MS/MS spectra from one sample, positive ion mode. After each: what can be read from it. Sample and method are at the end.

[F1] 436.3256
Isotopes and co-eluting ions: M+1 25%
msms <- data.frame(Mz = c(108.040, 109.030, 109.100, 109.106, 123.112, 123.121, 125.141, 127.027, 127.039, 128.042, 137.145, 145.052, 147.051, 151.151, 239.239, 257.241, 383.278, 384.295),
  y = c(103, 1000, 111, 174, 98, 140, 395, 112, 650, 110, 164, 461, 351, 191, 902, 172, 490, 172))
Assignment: Best ion formula, uncertain: C22H46NO7+. RT 2.2 min. Energy setting: 20.
Peaks:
  127.039 C6H7O3+
  239.239 C16H31O+ (C6H15NO6 lost)
  383.278 C22H39O5+ (2 H2O + NH3 lost)

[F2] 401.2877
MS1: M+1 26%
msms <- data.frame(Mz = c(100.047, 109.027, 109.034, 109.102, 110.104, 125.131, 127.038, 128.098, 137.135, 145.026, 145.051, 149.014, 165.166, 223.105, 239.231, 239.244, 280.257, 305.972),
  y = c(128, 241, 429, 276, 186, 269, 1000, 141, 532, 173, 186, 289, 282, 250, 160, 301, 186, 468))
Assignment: Fragments with one fitting formula: 125.131 C9H17+, 109.102 C8H13+. Formula: undetermined. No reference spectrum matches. RT 2.2 min. Energy setting: 20.

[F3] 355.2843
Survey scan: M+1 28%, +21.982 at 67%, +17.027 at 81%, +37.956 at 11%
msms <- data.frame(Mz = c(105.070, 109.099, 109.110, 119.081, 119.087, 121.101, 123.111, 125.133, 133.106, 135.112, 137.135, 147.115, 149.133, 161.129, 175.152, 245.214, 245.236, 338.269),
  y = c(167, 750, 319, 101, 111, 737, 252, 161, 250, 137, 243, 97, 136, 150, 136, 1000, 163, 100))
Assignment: Best ion formula, uncertain: C21H39O4+. Some main peaks are unassigned, so the spectrum may be mixed. RT 2.3 min. Energy setting: 20.

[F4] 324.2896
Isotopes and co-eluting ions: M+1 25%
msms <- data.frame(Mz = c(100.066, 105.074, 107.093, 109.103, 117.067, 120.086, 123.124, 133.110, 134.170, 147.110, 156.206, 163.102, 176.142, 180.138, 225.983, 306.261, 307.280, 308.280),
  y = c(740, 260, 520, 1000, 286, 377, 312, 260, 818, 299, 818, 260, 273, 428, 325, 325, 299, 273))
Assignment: Ion formula C20H38NO2+; adduct and structure open. This scan alone may not settle the call. Some main peaks are unassigned, so the spectrum may be mixed. RT 2.1 min. Energy setting: 20.

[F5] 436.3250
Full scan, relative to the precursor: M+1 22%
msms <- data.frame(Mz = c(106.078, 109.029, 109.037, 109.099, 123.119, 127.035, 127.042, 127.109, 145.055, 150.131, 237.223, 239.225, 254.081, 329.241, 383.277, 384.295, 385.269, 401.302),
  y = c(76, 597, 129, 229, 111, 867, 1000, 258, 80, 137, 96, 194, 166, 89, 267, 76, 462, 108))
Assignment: Best ion formula, uncertain: C22H46NO7+. Some main peaks are unassigned, so the spectrum may be mixed. RT 2.3 min. Energy setting: 20.

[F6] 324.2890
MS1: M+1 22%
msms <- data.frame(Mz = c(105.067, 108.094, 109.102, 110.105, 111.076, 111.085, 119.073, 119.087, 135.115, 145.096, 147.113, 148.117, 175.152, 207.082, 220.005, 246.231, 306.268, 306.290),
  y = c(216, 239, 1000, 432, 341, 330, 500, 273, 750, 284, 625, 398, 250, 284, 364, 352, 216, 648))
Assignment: Best ion formula, uncertain: C20H38NO2+. Some main peaks are unassigned, so the spectrum may be mixed. RT 2.1 min. Energy setting: 20.

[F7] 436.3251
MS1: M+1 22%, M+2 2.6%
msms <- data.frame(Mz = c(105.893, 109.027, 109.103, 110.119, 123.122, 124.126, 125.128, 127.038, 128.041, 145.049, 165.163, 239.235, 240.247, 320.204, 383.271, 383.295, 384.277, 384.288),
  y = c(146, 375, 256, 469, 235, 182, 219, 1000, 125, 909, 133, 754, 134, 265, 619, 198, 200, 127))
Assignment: Best ion formula, uncertain: C22H46NO7+. RT 2.3 min. Energy setting: 20.
Peaks:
  109.027 C6H5O2+
  127.038 C6H7O3+
  145.049 C6H9O4+
  165.163 C12H21+
  239.235 C16H31O+ (C6H15NO6 lost)
  320.204 C15H30NO6+ (C7H16O lost)
  384.277 C21H38NO5+ (CH8O2 lost)

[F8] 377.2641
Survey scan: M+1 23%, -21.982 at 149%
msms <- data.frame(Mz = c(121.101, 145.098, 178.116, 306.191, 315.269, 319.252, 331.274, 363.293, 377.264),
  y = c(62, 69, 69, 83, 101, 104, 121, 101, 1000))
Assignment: Ion formula C21H38NaO4+; adduct and structure open. This ion alone may not settle the call. RT 2.3 min. Energy setting: 20.

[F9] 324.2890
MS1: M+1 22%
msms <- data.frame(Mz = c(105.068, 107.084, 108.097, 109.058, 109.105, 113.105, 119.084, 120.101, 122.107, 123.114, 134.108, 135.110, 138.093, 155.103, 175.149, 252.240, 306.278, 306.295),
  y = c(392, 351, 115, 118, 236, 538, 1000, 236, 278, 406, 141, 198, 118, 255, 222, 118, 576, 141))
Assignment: Ion formula C20H38NO2+; adduct and structure open. Some main peaks are unassigned, so the spectrum may be mixed. RT 2.1 min. Energy setting: 20.

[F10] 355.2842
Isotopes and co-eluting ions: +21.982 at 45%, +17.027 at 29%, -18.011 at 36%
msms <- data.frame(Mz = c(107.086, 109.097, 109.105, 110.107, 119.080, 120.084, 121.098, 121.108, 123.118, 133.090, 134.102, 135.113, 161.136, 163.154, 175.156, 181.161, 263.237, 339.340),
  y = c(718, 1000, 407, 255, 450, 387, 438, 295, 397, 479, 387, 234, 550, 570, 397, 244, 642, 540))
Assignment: Best ion formula, uncertain: C21H39O4+. Some main peaks are unassigned, so the spectrum may be mixed. RT 2.3 min. Energy setting: 20.

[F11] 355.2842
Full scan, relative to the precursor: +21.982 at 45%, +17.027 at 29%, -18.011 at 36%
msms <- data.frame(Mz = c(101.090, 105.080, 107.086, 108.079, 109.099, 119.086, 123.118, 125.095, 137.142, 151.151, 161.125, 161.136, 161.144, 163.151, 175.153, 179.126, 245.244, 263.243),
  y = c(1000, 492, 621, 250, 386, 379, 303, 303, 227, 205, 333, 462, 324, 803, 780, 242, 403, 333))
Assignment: Best ion formula, uncertain: C21H39O4+. Some main peaks are unassigned, so the spectrum may be mixed. RT 2.3 min. Energy setting: 20.

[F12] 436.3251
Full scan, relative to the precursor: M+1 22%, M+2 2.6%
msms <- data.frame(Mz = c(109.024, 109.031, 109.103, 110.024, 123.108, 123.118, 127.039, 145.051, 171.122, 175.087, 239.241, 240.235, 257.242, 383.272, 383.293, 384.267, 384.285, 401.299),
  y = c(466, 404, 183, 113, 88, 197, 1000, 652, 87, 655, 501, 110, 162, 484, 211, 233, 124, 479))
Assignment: Best ion formula, uncertain: C22H46NO7+. Some main peaks are unassigned, so the spectrum may be mixed. RT 2.3 min. Energy setting: 20.

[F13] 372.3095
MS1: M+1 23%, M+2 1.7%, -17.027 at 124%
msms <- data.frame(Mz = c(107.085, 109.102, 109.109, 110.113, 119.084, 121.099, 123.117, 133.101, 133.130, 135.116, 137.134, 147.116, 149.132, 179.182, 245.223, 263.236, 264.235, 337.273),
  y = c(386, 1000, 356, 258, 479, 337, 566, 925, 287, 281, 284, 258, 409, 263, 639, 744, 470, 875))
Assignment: C21H42NO4+; most likely C21H38O4 as [M+NH4]+. No structure assigned. RT 2.3 min. Energy setting: 20.
Peaks:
  107.085 C8H11+
  109.102 C8H13+
  123.117 C9H15+
  133.101 C10H13+
  135.116 C10H15+
  137.134 C10H17+
  147.116 C11H15+
  149.132 C11H17+
  263.236 C18H31O+ (C3H11NO3 lost)
  337.273 C21H37O3+ (H2O + NH3 lost)

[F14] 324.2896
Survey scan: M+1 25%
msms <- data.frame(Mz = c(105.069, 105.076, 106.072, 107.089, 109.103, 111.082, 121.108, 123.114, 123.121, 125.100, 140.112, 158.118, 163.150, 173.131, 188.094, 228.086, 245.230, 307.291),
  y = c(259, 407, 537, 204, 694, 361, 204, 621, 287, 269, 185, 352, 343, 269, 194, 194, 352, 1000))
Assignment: Best ion formula, uncertain: C20H38NO2+. This scan alone may not settle the call. Some main peaks are unassigned, so the spectrum may be mixed. RT 2.1 min. Energy setting: 20.

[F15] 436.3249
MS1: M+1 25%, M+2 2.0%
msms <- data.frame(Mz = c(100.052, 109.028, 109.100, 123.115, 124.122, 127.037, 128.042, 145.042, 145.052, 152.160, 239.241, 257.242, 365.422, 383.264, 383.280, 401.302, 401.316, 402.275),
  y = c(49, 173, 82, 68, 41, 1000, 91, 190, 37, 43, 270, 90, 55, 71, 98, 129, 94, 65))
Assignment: Best ion formula, uncertain: C22H46NO7+. Some main peaks are unassigned, so the spectrum may be mixed. RT 2.3 min. Energy setting: 20.

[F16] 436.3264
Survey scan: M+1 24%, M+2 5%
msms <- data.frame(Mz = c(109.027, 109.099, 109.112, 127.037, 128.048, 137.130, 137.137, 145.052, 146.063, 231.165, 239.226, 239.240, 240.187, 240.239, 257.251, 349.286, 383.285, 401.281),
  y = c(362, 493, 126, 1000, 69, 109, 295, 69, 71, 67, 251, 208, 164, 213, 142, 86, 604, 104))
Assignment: Best ion formula, uncertain: C22H46NO7+. Some main peaks are unassigned, so the spectrum may be mixed. RT 2.2 min. Energy setting: 20.

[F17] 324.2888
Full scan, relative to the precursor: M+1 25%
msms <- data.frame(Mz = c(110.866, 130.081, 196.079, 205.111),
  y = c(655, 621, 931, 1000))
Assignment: Best ion formula, uncertain: C20H38NO2+. Some main peaks are unassigned, so the spectrum may be mixed. RT 2.2 min. Energy setting: 20.

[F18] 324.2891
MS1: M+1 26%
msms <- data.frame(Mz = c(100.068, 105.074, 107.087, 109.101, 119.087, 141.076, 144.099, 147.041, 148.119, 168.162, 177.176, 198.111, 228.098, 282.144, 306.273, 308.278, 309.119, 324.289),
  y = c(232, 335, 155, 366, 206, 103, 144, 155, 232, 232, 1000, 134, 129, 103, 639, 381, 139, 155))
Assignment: Ion formula C20H38NO2+; adduct and structure open. This scan alone may not settle the call. Some main peaks are unassigned, so the spectrum may be mixed. RT 2.2 min. Energy setting: 20.

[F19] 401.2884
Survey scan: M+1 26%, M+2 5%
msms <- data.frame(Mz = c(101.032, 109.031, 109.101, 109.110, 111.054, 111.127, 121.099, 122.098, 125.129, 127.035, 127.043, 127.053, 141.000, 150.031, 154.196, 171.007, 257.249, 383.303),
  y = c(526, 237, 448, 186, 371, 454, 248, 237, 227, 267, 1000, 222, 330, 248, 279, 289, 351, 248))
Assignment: Fragments with one fitting formula: 122.098 C8H12N+, 109.101 C8H13+. Formula: undetermined. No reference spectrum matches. RT 2.2 min. Energy setting: 20.

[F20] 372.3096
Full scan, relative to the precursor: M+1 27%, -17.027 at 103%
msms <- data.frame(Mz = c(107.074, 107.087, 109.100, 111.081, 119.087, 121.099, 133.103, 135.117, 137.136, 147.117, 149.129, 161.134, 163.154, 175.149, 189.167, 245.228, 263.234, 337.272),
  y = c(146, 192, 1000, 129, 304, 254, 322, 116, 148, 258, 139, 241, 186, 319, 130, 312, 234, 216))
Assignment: Tentatively the lipid MG 18:2 (C21H38O4, [M+NH4]+). RT 2.3 min. Energy setting: 20.
Peaks:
  107.087 C8H11+
  109.100 C8H13+
  111.081 C7H11O+
  119.087 C9H11+
  135.117 C10H15+
  147.117 C11H15+
  175.149 C13H19+ (C8H23NO4 lost)
  245.228 C18H29+ (C3H13NO4 lost)
  263.234 C18H31O+ (C3H11NO3 lost)
  337.272 C21H37O3+ (H2O + NH3 lost)

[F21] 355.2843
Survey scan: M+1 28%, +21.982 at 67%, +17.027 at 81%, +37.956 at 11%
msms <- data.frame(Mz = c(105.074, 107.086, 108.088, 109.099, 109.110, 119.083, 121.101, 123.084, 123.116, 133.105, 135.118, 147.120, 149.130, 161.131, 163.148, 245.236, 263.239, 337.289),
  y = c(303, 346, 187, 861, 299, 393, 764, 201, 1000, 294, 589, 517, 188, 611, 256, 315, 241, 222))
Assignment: Best ion formula, uncertain: C21H39O4+. Some main peaks are unassigned, so the spectrum may be mixed. RT 2.3 min. Energy setting: 20.

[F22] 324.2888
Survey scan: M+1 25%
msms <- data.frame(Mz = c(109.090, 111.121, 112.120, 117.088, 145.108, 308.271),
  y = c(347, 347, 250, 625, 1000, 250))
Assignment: Best ion formula, uncertain: C20H38NO2+. This scan alone may not settle the call. RT 2.2 min. Energy setting: 20.

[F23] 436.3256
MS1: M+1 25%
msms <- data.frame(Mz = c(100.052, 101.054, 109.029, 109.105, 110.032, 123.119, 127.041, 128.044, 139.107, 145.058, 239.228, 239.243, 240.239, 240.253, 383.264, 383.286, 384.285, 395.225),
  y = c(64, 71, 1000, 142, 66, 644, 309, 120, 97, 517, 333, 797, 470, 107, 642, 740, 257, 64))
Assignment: Best ion formula, uncertain: C22H46NO7+. RT 2.2 min. Energy setting: 20.

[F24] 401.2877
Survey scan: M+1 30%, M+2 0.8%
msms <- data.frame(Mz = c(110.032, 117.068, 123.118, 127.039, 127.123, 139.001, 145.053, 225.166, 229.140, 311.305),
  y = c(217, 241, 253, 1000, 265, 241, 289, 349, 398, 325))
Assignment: Fragments with one fitting formula: 127.123 C7H15N2+, 123.118 C9H15+. Formula: undetermined. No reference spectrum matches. RT 2.3 min. Energy setting: 20.

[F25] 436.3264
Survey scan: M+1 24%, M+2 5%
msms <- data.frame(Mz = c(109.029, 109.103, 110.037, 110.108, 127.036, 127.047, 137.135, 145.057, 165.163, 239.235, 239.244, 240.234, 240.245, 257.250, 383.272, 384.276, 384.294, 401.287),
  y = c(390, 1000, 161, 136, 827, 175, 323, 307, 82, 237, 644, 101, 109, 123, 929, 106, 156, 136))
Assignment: Best ion formula, uncertain: C22H46NO7+. Some main peaks are unassigned, so the spectrum may be mixed. RT 2.2 min. Energy setting: 20.

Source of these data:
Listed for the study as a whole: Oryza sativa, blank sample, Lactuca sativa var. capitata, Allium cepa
Instrument: Waters Xevo G2 Q-Tof
This injection: tissue: fruit storage parenchyma(fruit flesh); organism: Cucurbita pepo var. melopepo
Project: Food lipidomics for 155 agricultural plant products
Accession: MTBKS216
